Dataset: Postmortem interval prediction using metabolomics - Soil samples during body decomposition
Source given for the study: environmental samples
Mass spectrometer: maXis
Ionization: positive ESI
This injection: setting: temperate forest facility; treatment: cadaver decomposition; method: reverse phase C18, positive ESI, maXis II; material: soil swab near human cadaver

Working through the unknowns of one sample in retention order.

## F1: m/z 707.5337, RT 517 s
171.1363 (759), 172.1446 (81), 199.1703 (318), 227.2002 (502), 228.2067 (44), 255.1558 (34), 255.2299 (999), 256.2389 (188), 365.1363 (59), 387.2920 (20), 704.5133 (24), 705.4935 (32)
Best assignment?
Best ion formula, uncertain: C38H75O11+.
Peak assignments: 171.1363 = C10H19O2+; 199.1703 = C12H23O2+; 227.2002 = C14H27O2+; 255.2299 = C16H31O2+
Ranked candidates for C38H74O11 [M+H]+: 0.14 CCCCCCCCCCCCCC(=O)OCCOCCOCCOCCOCCOCCOCCOCCOC(=O)CCCCCCC (in silico); 0.86 other

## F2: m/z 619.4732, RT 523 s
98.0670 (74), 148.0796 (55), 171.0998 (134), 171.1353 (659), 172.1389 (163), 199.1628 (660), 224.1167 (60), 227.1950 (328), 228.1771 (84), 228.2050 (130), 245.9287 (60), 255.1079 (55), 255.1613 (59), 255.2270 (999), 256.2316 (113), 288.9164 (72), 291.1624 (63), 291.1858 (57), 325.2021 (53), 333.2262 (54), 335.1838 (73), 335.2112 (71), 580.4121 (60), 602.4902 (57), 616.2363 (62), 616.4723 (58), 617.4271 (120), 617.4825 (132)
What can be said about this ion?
Best ion formula, uncertain: C34H67O9+. This ion alone may not settle the call. Much of the strong signal is not assigned to this ion.

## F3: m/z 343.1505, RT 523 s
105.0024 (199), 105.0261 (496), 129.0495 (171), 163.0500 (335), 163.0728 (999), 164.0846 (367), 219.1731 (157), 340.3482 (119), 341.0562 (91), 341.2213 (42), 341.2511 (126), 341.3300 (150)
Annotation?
Best ion formula, uncertain: C20H23O5+. This scan alone may not settle the call. Much of the strong signal is not assigned to this ion.

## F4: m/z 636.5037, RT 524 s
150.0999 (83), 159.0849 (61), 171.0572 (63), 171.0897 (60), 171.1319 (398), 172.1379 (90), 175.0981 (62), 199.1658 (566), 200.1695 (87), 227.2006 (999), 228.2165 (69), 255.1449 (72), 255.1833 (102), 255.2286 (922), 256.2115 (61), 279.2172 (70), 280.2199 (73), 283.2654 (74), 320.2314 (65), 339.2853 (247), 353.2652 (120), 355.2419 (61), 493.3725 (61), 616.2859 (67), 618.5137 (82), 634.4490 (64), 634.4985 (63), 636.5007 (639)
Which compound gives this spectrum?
The ion is C34H70NO9+. This scan alone may not settle the call.

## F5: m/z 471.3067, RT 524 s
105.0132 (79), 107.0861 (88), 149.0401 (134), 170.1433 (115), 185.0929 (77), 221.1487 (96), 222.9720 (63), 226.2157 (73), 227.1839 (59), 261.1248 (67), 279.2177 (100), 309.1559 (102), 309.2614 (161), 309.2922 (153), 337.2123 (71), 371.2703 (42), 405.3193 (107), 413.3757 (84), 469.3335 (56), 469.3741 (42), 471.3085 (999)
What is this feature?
The ion is C27H44NaO5+. This ion alone may not settle the call.

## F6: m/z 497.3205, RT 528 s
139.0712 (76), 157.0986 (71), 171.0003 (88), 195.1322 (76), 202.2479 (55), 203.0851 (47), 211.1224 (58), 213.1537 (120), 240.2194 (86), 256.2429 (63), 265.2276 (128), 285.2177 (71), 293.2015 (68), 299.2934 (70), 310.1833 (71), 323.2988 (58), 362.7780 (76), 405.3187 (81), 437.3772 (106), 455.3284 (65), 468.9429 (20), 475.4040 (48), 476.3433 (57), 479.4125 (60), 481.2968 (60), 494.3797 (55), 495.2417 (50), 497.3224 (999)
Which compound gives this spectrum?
Best ion formula, uncertain: C29H46NaO5+. This ion alone may not settle the call.

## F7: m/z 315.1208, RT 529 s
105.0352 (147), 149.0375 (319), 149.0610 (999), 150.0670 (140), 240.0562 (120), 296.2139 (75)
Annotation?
[M+H]+ of C18H18O5, probably Diethylene glycol dibenzoate, O=C(OCCOCCOC(=O)c1ccccc1)c1ccccc1.
Peak assignments: 105.0352 = C7H5O+ benzoyl; 149.0610 = C9H9O2+ (piece *CCOC(=O)c1ccccc1)
Ranked candidates for C18H18O5 [M+H]+: 0.72 Diethylene glycol dibenzoate, O=C(OCCOCCOC(=O)c1ccccc1)c1ccccc1; 0.28 other

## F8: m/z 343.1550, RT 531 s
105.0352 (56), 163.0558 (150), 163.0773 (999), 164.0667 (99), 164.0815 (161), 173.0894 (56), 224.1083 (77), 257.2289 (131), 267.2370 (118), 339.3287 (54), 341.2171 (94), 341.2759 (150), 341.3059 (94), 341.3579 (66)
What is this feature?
Best ion formula, uncertain: C20H23O5+. Much of the strong signal is not assigned to this ion.

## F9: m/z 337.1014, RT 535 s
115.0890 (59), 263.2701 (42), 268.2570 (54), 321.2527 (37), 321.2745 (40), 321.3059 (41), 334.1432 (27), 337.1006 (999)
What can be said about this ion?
Best ion formula, uncertain: C18H18NaO5+. This ion alone may not settle the call.

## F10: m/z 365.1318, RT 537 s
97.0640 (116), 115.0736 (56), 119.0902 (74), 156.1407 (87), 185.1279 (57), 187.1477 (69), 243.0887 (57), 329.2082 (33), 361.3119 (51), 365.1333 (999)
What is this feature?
Best ion formula, uncertain: C20H22NaO5+. This ion alone may not settle the call.

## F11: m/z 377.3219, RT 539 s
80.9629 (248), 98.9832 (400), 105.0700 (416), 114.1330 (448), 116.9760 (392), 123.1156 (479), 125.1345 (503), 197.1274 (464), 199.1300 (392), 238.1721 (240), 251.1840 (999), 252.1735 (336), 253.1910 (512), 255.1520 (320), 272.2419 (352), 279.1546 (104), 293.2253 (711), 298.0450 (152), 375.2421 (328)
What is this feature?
Best ion formula, uncertain: C28H41+. This scan alone may not settle the call. Much of the strong signal is not assigned to this ion.

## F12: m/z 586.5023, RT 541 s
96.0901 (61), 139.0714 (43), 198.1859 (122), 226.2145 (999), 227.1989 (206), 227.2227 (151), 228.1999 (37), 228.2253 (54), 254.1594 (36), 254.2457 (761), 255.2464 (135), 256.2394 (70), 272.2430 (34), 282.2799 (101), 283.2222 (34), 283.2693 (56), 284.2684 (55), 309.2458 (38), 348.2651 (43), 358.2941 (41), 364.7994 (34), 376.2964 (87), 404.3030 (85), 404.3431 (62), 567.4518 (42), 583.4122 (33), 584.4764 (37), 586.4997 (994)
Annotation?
C34H68NO6+; most likely C34H67NO6 as [M+H]+. No structure assigned. This scan alone may not settle the call.
Peak assignments: 198.1859 = C12H24NO+; 226.2145 = C14H28NO+; 227.1989 = C14H27O2+; 254.2457 = C16H32NO+; 282.2799 = C18H36NO+; 358.2941 = C20H40NO4+; 404.3030 = C21H42NO6+; 586.4997 = precursor

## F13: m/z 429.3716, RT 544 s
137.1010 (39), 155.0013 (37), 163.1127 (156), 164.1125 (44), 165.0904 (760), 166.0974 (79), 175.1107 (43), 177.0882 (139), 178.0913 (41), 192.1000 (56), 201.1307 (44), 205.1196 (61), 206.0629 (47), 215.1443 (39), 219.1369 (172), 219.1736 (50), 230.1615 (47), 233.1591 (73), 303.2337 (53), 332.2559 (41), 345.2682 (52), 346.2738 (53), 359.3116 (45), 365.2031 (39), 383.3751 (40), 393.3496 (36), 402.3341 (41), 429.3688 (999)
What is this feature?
Best ion formula, uncertain: C29H49O2+.
Peak assignments: 163.1127 = C11H15O+; 165.0904 = C10H13O2+; 175.1107 = C12H15O+; 215.1443 = C15H19O+; 219.1369 = C14H19O2+; 219.1736 = C15H23O+; 303.2337 = C20H31O2+; 393.3496 = C29H45+ loss of 2 H2O; 429.3688 = precursor

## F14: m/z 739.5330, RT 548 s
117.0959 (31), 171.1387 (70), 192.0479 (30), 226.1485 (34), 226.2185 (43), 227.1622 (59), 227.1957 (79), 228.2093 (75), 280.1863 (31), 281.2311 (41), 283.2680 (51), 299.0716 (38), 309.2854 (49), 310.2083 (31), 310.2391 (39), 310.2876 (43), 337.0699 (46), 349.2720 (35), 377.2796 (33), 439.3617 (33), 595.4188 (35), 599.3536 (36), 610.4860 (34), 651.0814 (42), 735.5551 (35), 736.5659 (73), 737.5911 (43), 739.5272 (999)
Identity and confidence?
Best ion formula, uncertain: C40H76NaO10+. This ion alone may not settle the call.

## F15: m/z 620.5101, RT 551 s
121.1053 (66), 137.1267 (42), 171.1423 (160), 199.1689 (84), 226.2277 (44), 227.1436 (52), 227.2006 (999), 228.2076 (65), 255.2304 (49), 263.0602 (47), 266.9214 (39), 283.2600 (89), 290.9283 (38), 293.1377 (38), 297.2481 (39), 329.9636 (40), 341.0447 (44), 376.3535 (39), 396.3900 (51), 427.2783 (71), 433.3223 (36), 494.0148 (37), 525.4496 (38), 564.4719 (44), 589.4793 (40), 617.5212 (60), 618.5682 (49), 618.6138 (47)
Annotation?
C34H70NO8+; most likely C34H66O8 as [M+NH4]+. No structure assigned. This scan alone may not settle the call.
Peak assignments: 199.1689 = C12H23O2+; 227.1436 = C16H19O+; 227.2006 = C14H27O2+; 255.2304 = C16H31O2+; 283.2600 = C18H35O2+
Ranked candidates for C34H66O8 [M+NH4]+: 0.45 CCCCCCCCCCCC(=O)OCCOCCOCCOCCOCCOC(=O)CCCCCCCCCCC; 0.55 other
